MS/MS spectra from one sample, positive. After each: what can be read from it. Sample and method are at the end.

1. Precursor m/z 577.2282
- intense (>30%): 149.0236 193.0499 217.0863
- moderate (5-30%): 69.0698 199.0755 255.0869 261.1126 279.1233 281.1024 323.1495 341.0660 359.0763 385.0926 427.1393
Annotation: Ion C29H37O12+, likely [M+H]+ of C29H36O12; structure open. (p = 0.74). RT = 15.0 min.
Peak formulas, by exact mass: m/z 69.0698 C5H9+; m/z 149.0236 C8H5O3+; m/z 193.0499 C10H9O4+; m/z 199.0755 C13H11O2+; m/z 217.0863 C13H13O3+; m/z 255.0869 C12H15O6+; m/z 261.1126 C15H17O4+; m/z 279.1233 C15H19O5+; m/z 281.1024 C14H17O6+; m/z 323.1495 C17H23O6+; m/z 341.0660 C18H13O7+; m/z 359.0763 C18H15O8+; m/z 385.0926 C20H17O8+ loss of C9H20O4; m/z 427.1393 C23H23O8+ loss of C6H14O4

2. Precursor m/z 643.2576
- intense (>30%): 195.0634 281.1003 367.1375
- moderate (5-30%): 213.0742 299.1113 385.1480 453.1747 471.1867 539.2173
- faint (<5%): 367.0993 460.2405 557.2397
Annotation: Likely CC(O)CC(=O)OC(C)CC(=O)OC(C)CC(=O)OC(C)CC(=O)OC(C)CC(=O)OC(C)CC(=O)OC(C)CC(=O)O (C28H44O15, [M+Na]+). Class: Carboxylic acids and derivatives. (p = 0.79). RT = 14.7 min.
Peak formulas, by exact mass: m/z 195.0634 C8H12NaO4+; m/z 213.0742 C8H14NaO5+; m/z 281.1003 C12H18NaO6+; m/z 299.1113 C12H20NaO7+; m/z 471.1867 C22H31O11+ loss of C6H13NaO4
Candidates for C28H44O15 [M+Na]+, with the chance of each: 79% CC(O)CC(=O)OC(C)CC(=O)OC(C)CC(=O)OC(C)CC(=O)OC(C)CC(=O)OC(C)CC(=O)OC(C)CC(=O)O; 21% not listed

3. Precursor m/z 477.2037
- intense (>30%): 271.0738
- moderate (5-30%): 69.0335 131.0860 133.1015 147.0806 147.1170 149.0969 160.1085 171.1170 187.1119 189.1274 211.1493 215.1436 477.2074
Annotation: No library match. Formula: undetermined. Low-mass fragments fit 171.1170 C13H15+, 147.1170 C11H15+, 133.1015 C10H13+, 131.0860 C10H11+, 69.0335 C4H5O+. RT = 14.7 min

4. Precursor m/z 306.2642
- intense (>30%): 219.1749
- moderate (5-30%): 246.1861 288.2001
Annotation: Best ion formula, uncertain: C16H36NO4+. This scan alone may not settle the call. RT = 14.9 min

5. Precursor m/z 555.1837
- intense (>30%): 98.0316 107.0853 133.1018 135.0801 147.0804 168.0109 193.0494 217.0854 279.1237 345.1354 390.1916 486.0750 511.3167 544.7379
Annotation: Best ion formula, uncertain: C27H32NaO11+. This scan alone may not settle the call. (p = 0.77). RT = 14.9 min.
Peak formulas, by exact mass: m/z 107.0853 C8H11+; m/z 133.1018 C10H13+; m/z 135.0801 C9H11O+; m/z 147.0804 C10H11O+; m/z 193.0494 C10H9O4+; m/z 217.0854 C13H13O3+; m/z 279.1237 C15H19O5+

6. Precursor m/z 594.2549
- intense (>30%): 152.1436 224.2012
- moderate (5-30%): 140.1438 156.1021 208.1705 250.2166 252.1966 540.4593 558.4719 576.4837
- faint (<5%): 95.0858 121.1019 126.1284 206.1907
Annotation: Best ion formula, uncertain: C29H40NO12+. Another ion of the same compound would help confirm this. (p = 0.76). RT = 15.0 min.
Peak formulas, by exact mass: m/z 95.0858 C7H11+; m/z 152.1436 C10H18N+; m/z 156.1021 C8H14NO2+; m/z 208.1705 C13H22NO+; m/z 224.2012 C14H26NO+; m/z 250.2166 C16H28NO+; m/z 252.1966 C15H26NO2+

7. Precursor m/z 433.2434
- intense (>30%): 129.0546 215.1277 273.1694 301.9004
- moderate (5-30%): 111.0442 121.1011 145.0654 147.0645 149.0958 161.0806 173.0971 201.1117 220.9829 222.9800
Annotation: Ion C21H37O9+, likely [M+H]+ of C21H36O9; structure open. (p = 0.86). RT = 15.1 min.
Peak formulas, by exact mass: m/z 111.0442 C6H7O2+; m/z 121.1011 C9H13+; m/z 129.0546 C6H9O3+; m/z 145.0654 C10H9O+; m/z 147.0645 C6H11O4+; m/z 149.0958 C10H13O+; m/z 161.0806 C7H13O4+; m/z 173.0971 C12H13O+; m/z 201.1117 C10H17O4+; m/z 215.1277 C11H19O4+; m/z 273.1694 C14H25O5+ loss of C7H12O4

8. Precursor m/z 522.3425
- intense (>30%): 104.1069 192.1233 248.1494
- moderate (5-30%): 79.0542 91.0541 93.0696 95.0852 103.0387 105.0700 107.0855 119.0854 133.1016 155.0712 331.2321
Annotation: Ion C29H48NO7+, likely [M+H]+ of C29H47NO7; structure open. (p = 0.74). RT = 15.1 min.
Peak formulas, by exact mass: m/z 79.0542 C6H7+; m/z 91.0541 C7H7+; m/z 93.0696 C7H9+; m/z 95.0852 C7H11+; m/z 103.0387 C4H7O3+; m/z 104.1069 C5H14NO+; m/z 105.0700 C8H9+; m/z 107.0855 C8H11+; m/z 119.0854 C9H11+; m/z 133.1016 C10H13+; m/z 155.0712 C8H11O3+; m/z 192.1233 C8H18NO4+; m/z 248.1494 C11H22NO5+

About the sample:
Source given for the study: environmental samples
Acquired on: Q Exactive
Preparation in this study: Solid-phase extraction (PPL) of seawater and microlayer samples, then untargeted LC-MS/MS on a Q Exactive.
Sample metadata: setting: seaspray mesocosm; material: total organic matter; extract: solid-phase extraction (PPL)
Data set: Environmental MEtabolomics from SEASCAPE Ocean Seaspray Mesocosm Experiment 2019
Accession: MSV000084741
